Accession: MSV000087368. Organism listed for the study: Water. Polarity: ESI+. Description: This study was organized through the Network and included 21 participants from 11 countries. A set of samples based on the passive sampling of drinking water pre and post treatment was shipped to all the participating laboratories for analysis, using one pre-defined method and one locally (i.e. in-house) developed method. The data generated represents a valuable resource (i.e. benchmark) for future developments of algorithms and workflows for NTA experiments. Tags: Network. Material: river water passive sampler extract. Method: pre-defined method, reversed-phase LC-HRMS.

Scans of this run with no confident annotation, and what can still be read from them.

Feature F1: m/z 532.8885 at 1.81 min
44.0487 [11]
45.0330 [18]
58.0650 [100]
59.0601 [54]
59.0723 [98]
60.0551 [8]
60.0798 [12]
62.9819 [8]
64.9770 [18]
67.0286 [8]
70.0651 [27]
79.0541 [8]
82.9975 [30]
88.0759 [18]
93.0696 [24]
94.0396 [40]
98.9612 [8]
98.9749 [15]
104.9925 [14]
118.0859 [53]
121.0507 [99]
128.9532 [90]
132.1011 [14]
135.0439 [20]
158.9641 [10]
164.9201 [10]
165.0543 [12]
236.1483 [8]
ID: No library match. No confident formula. By mass alone: 121.0507 C5H5N4+, 118.0859 C5H12NO2+, 94.0396 C4H4N3+, 93.0696 C7H9+, 88.0759 C4H10NO+, 79.0541 C6H7+, 70.0651 C4H8N+, 59.0601 C2H7N2+, 58.0650 C3H8N+. Possible markers: 70.0651 (proline immonium).

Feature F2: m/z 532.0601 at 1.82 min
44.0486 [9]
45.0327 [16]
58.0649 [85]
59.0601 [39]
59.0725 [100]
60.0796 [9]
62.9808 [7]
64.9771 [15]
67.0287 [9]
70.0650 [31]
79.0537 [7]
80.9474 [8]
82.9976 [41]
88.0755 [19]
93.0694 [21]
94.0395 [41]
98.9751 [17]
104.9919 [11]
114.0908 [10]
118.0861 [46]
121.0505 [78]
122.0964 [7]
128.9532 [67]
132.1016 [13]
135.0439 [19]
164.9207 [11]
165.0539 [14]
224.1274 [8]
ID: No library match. No confident formula. By mass alone: 132.1016 C6H14NO2+, 122.0964 C8H12N+, 118.0861 C5H12NO2+, 88.0755 C4H10NO+, 70.0650 C4H8N+, 67.0287 C3H3N2+, 59.0601 C2H7N2+, 58.0649 C3H8N+. Possible markers: 70.0650 (proline immonium).

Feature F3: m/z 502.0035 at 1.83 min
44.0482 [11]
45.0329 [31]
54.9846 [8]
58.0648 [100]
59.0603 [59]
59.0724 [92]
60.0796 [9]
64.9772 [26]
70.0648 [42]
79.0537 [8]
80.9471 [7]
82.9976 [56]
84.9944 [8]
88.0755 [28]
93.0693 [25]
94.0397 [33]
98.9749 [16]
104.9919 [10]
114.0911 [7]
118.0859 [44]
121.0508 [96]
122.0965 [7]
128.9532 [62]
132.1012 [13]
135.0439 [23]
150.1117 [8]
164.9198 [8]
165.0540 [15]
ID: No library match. No confident formula. By mass alone: 122.0965 C8H12N+, 121.0508 C5H5N4+, 118.0859 C5H12NO2+, 114.0911 C6H12NO+, 94.0397 C4H4N3+, 88.0755 C4H10NO+, 70.0648 C4H8N+, 59.0603 C2H7N2+, 58.0648 C3H8N+. Possible markers: 70.0648 (proline immonium).

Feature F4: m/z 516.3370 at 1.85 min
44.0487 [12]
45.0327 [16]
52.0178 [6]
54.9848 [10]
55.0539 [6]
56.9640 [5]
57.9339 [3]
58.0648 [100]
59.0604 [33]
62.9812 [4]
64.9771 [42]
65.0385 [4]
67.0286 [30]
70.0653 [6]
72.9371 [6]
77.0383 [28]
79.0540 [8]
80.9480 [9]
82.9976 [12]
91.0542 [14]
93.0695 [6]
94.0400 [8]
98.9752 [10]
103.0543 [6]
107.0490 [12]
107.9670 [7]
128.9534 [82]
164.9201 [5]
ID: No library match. No confident formula. By mass alone: 107.0490 C7H7O+, 103.0543 C8H7+, 94.0400 C4H4N3+, 93.0695 C7H9+, 91.0542 C7H7+, 79.0540 C6H7+, 77.0383 C6H5+, 70.0653 C4H8N+, 59.0604 C2H7N2+, 58.0648 C3H8N+, 55.0539 C4H7+, 52.0178 C3H2N+.

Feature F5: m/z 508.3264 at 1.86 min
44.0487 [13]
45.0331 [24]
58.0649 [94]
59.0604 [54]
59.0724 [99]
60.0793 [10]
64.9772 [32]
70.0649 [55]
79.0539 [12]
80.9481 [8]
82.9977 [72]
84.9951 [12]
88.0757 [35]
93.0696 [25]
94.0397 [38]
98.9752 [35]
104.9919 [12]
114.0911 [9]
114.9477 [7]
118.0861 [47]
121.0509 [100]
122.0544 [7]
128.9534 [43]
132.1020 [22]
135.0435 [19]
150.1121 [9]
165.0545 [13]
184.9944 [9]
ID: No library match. No confident formula. By mass alone: 150.1121 C6H16NO3+, 132.1020 C6H14NO2+, 121.0509 C5H5N4+, 118.0861 C5H12NO2+, 114.0911 C6H12NO+, 94.0397 C4H4N3+, 93.0696 C7H9+, 88.0757 C4H10NO+, 79.0539 C6H7+, 70.0649 C4H8N+, 59.0604 C2H7N2+, 58.0649 C3H8N+, 45.0331 C2H5O+. Possible markers: 70.0649 (proline immonium).

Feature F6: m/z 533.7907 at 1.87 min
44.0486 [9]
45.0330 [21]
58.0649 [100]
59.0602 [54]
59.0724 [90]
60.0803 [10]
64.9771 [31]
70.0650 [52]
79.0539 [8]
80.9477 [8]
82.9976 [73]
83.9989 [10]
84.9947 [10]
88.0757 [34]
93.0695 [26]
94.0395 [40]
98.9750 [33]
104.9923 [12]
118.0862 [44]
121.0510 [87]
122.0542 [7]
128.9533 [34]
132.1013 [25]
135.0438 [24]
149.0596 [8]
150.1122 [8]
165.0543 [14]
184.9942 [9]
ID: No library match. No confident formula. By mass alone: 150.1122 C6H16NO3+, 121.0510 C5H5N4+, 118.0862 C5H12NO2+, 93.0695 C7H9+, 88.0757 C4H10NO+, 79.0539 C6H7+, 70.0650 C4H8N+, 59.0602 C2H7N2+, 58.0649 C3H8N+. Possible markers: 70.0650 (proline immonium).

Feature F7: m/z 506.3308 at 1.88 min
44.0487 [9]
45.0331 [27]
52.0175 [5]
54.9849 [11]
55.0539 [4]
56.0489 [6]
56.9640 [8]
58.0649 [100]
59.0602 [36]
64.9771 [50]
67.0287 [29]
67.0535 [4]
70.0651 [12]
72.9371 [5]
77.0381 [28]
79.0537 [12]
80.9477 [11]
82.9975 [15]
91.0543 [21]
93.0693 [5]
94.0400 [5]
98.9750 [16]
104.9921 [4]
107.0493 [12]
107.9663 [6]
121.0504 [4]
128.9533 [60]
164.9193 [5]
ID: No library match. No confident formula. By mass alone: 107.0493 C7H7O+, 94.0400 C4H4N3+, 91.0543 C7H7+, 70.0651 C4H8N+, 67.0287 C3H3N2+, 59.0602 C2H7N2+, 58.0649 C3H8N+, 45.0331 C2H5O+. Possible markers: 91.0543 (benzyl or tropylium).

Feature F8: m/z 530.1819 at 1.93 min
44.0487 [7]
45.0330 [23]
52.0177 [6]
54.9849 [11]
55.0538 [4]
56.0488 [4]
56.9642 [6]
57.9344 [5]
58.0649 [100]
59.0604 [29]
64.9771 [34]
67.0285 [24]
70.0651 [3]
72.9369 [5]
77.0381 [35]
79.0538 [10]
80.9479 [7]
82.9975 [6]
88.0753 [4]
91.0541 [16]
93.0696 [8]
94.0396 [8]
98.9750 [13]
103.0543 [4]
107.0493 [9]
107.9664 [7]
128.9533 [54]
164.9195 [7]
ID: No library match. No confident formula. By mass alone: 107.0493 C7H7O+, 94.0396 C4H4N3+, 93.0696 C7H9+, 91.0541 C7H7+, 79.0538 C6H7+, 59.0604 C2H7N2+, 58.0649 C3H8N+. Possible markers: 91.0541 (benzyl or tropylium).

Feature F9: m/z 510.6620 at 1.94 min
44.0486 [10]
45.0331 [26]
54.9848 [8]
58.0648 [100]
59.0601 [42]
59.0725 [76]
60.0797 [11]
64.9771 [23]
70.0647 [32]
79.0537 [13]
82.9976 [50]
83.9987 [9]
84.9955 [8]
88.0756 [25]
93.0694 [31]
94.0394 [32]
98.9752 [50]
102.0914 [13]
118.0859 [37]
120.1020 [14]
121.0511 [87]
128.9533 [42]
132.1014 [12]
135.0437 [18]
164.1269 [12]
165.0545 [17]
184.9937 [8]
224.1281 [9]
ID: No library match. No confident formula. By mass alone: 121.0511 C5H5N4+, 120.1020 C5H14NO2+, 118.0859 C5H12NO2+, 102.0914 C5H12NO+, 88.0756 C4H10NO+, 70.0647 C4H8N+, 59.0601 C2H7N2+, 58.0648 C3H8N+, 45.0331 C2H5O+. Possible markers: 70.0647 (proline immonium).

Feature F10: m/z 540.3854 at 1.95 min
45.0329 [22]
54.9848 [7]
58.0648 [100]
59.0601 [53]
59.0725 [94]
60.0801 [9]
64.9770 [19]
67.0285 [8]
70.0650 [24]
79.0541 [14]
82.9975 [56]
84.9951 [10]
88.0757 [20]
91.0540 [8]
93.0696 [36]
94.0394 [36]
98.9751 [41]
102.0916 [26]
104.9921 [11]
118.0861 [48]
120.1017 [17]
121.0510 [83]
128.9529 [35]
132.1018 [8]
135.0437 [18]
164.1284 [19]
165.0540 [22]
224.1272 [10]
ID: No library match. No confident formula. By mass alone: 164.1284 C7H18NO3+, 132.1018 C6H14NO2+, 121.0510 C5H5N4+, 120.1017 C5H14NO2+, 118.0861 C5H12NO2+, 102.0916 C5H12NO+, 93.0696 C7H9+, 91.0540 C7H7+, 88.0757 C4H10NO+, 79.0541 C6H7+, 70.0650 C4H8N+, 59.0601 C2H7N2+, 58.0648 C3H8N+. Possible markers: 70.0650 (proline immonium).

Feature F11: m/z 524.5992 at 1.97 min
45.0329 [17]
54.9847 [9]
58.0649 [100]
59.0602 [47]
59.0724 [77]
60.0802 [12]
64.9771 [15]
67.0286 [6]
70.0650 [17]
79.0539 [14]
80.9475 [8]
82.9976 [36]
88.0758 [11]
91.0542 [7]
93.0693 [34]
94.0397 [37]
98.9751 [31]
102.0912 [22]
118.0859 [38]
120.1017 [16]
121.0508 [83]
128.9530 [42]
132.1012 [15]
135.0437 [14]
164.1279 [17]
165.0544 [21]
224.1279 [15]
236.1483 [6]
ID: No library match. No confident formula. By mass alone: 164.1279 C7H18NO3+, 121.0508 C5H5N4+, 120.1017 C5H14NO2+, 118.0859 C5H12NO2+, 102.0912 C5H12NO+, 94.0397 C4H4N3+, 91.0542 C7H7+, 88.0758 C4H10NO+, 79.0539 C6H7+, 70.0650 C4H8N+, 59.0602 C2H7N2+, 58.0649 C3H8N+. Possible markers: 70.0650 (proline immonium).

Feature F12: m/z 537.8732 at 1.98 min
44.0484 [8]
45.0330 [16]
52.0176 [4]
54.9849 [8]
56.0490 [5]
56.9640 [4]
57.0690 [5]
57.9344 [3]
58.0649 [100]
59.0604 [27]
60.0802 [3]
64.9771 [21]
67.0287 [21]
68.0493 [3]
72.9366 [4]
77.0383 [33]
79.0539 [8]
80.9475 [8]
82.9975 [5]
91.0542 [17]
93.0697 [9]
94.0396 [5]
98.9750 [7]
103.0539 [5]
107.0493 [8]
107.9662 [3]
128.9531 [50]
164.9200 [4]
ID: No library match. No confident formula. By mass alone: 107.0493 C7H7O+, 103.0539 C8H7+, 93.0697 C7H9+, 91.0542 C7H7+, 79.0539 C6H7+, 77.0383 C6H5+, 67.0287 C3H3N2+, 59.0604 C2H7N2+, 58.0649 C3H8N+. Possible markers: 91.0542 (benzyl or tropylium).

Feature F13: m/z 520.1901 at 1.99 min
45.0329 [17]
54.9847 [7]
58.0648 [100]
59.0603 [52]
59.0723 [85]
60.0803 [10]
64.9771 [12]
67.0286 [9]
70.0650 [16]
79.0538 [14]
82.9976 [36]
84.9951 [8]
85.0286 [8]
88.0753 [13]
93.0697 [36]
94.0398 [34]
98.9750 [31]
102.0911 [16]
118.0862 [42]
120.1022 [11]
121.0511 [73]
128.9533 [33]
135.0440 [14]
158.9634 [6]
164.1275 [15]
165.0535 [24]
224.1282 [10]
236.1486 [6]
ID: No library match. No confident formula. By mass alone: 121.0511 C5H5N4+, 120.1022 C5H14NO2+, 118.0862 C5H12NO2+, 102.0911 C5H12NO+, 94.0398 C4H4N3+, 93.0697 C7H9+, 88.0753 C4H10NO+, 85.0286 C4H5O2+, 70.0650 C4H8N+, 59.0603 C2H7N2+, 58.0648 C3H8N+. Possible markers: 70.0650 (proline immonium).

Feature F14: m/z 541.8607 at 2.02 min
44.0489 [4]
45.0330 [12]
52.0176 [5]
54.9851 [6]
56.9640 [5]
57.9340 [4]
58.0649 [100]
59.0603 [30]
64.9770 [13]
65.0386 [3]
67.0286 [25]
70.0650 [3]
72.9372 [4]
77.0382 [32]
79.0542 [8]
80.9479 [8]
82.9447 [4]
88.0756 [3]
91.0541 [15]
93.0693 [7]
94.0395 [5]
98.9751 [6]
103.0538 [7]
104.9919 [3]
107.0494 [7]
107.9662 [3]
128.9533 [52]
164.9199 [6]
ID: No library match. No confident formula. By mass alone: 107.0494 C7H7O+, 91.0541 C7H7+, 79.0542 C6H7+, 77.0382 C6H5+, 59.0603 C2H7N2+, 58.0649 C3H8N+. Possible markers: 91.0541 (benzyl or tropylium).

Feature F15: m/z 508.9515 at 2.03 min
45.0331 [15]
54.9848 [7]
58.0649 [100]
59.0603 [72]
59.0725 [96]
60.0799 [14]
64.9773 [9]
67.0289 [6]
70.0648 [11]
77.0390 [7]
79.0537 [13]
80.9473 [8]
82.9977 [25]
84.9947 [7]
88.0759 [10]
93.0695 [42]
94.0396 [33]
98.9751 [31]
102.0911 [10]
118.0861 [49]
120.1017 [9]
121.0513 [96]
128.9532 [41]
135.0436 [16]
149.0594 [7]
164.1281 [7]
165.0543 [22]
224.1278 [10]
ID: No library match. No confident formula. By mass alone: 164.1281 C7H18NO3+, 121.0513 C5H5N4+, 120.1017 C5H14NO2+, 118.0861 C5H12NO2+, 102.0911 C5H12NO+, 94.0396 C4H4N3+, 93.0695 C7H9+, 88.0759 C4H10NO+, 77.0390 C6H5+, 70.0648 C4H8N+, 67.0289 C3H3N2+, 59.0603 C2H7N2+, 58.0649 C3H8N+, 45.0331 C2H5O+.
